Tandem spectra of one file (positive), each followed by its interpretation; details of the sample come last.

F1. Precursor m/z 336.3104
83.0861 5 C6H11+
85.1018 46 C6H13+
87.0810 6 C5H11O+
89.0602 100
93.0703 3
95.0860 4
97.1017 3
99.1172 4
103.0758 9 C5H11O2+
107.0706 5 C4H11O3+
133.0860 27
151.0965 64 C6H15O4+
154.1227 4
200.2007 3
243.2317 7 C15H31O2+ (loss of C3H11NO2)
319.2837 13
ID: [M+NH4]+ of C18H38O4; probably Triethylene Glycol Monododecyl Ether, CCCCCCCCCCCCOCCOCCOCCO or a near isomer. Class: Organooxygen compounds. RT 648 s.
Ranked candidates for C18H38O4 [M+NH4]+: Triethylene Glycol Monododecyl Ether, CCCCCCCCCCCCOCCOCCOCCO (0.71); 2-[2-[2-(10-methylundecoxy)ethoxy]ethoxy]ethanol, CC(C)CCCCCCCCCOCCOCCOCCO (0.06); 2-[2-[2-(3-methylundecoxy)ethoxy]ethoxy]ethanol, CCCCCCCCC(C)CCOCCOCCOCCO (0.05); 2-[2-[2-(9-methylundecoxy)ethoxy]ethoxy]ethanol, CCC(C)CCCCCCCCOCCOCCOCCO (0.04); 2-[2-[2-(5-methylundecoxy)ethoxy]ethoxy]ethanol, CCCCCCC(C)CCCCOCCOCCOCCO (0.03); none of these (0.11)

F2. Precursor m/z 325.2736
79.0549 16 C6H7+
81.0705 41 C6H9+
83.0861 16 C6H11+
93.0704 24 C7H9+
95.0860 52 C7H11+
97.0653 19 C6H9O+
97.1016 10 C7H13+
107.0859 25 C8H11+
109.1015 32 C8H13+
121.1014 49
123.1171 12 C9H15+
133.1013 10 C10H13+
135.1169 39 C10H15+
149.1326 18 C11H17+
175.1481 10 C13H19+
189.1638 10
289.2526 35 C20H33O+ (loss of 2 H2O)
307.2631 100
ID: Ion formula C20H37O3+; adduct and structure open. RT 649 s.

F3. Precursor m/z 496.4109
109.1015 12 C8H13+
137.0961 8 C9H13O+
154.1226 81 C9H16NO+
172.1332 100 C9H18NO2+
197.1286 7 C10H17N2O2+
215.1392 8 C10H19N2O3+
418.3676 4
ID: Ion formula probably C28H54N3O4+. RT 649 s.

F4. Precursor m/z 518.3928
81.0705 4 C6H9+
83.0861 1 C6H11+
93.0703 2 C7H9+
95.0859 4 C7H11+
105.0703 1 C8H9+
107.0859 2 C8H11+
109.1016 3 C8H13+
119.0857 1 C9H11+
121.1013 2
131.0859 1
133.1012 1 C10H13+
135.1169 1
159.1168 2 C12H15+
194.1153 29 C9H17NNaO2+
237.1208 31 C10H18N2NaO3+
339.0455 1
458.3604 11
518.3929 100 C28H53N3NaO4+ precursor
ID: Ion formula probably C28H53N3NaO4+. RT 650 s.

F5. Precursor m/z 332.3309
91.0547 47 C7H7+
240.2684 31 C16H34N+ (loss of C7H8)
332.3309 100 C23H42N+ precursor
ID: [M]+ of C23H42N: Benzyl-dimethyl-tetradecylammonium, CCCCCCCCCCCCCC[N+](C)(C)Cc1ccccc1, or an isomer much like it. Class: Benzene and substituted derivatives. RT 650 s.
Ranked candidates for C23H42N [M]+: Benzyl-dimethyl-tetradecylammonium, CCCCCCCCCCCCCC[N+](C)(C)Cc1ccccc1 (0.97); none of these (0.03)

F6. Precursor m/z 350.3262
81.0706 4 C6H9+
85.1018 38 C6H13+
89.0603 96
91.0548 4
93.0704 31 C7H9+
98.0970 3
105.0701 3
107.0706 6 C4H11O3+
107.0860 5 C8H11+
109.1013 3
110.0968 7
133.0861 28
133.1014 31 C10H13+
150.1279 5 C10H16N+
151.0966 100 C6H15O4+
168.1382 15 C10H18NO+
200.2008 19
333.3000 14
ID: Tentatively 2-[2-(2-tridecoxyethoxy)ethoxy]ethanol, CCCCCCCCCCCCCOCCOCCOCCO or a related isomer (C19H40O4, [M+NH4]+). Class: Organooxygen compounds. RT 651 s.
Ranked candidates for C19H40O4 [M+NH4]+: 2-[2-(2-tridecoxyethoxy)ethoxy]ethanol, CCCCCCCCCCCCCOCCOCCOCCO (0.53); none of these (0.47)

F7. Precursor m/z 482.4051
81.0705 3
83.0860 3
85.1018 32 C6H13+
87.0446 4 C4H7O2+
89.0603 100
93.0705 3
95.0860 11 C7H11+
97.1017 6 C7H13+
107.0859 4
117.0913 4
121.1016 3
133.0860 60
140.1070 29
158.1176 27 C8H16NO2+
177.1124 13
201.1233 4
283.1750 21 C12H27O7+
465.3780 11
ID: Ion formula C25H56NO7+; adduct and structure open. Class: Organooxygen compounds. This scan alone may not settle the call. RT 651 s.

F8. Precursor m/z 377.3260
81.0706 9 C6H9+
83.0861 5 C6H11+
85.1018 33 C6H13+
89.0603 100
93.0705 5 C7H9+
95.0859 11 C7H11+
107.0708 5 C4H11O3+
107.0861 5 C8H11+
109.1015 9 C8H13+
119.0856 6 C9H11+
121.1016 5
123.1171 5 C9H15+
133.0860 44
135.1170 5 C10H15+
149.0232 12
151.0969 8 C6H15O4+
177.1123 5
195.1228 37 C8H19O5+
ID: Tentatively 2-[2-[2-(2-tridecoxyethoxy)ethoxy]ethoxy]ethanol, CCCCCCCCCCCCCOCCOCCOCCOCCO or a related isomer (C21H44O5, [M+H]+). Class: Organooxygen compounds. RT 654 s.
Ranked candidates for C21H44O5 [M+H]+: 2-[2-[2-(2-tridecoxyethoxy)ethoxy]ethoxy]ethanol, CCCCCCCCCCCCCOCCOCCOCCOCCO (0.60); none of these (0.40)

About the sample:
Source given for the study: environmental samples
Mass spectrometer: Q Exactive
Preparation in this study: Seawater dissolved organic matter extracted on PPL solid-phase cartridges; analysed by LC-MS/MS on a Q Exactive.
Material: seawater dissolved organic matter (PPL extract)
Extract: PPL solid phase extraction
Setting: coastal survey (MBHUI)
Title: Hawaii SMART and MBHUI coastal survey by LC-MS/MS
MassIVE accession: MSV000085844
